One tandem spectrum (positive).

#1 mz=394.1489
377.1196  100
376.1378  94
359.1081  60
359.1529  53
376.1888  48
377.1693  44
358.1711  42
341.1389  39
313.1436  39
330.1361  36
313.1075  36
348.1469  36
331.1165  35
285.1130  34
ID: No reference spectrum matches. No confident formula. tR 3.9 min.

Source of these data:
Source given for the study: environmental samples
Acquired on: Q Exactive
Preparation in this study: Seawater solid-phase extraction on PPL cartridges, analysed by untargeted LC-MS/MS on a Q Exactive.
Material: coastal sea water DOM
Extract: PPL solid-phase extraction
Study: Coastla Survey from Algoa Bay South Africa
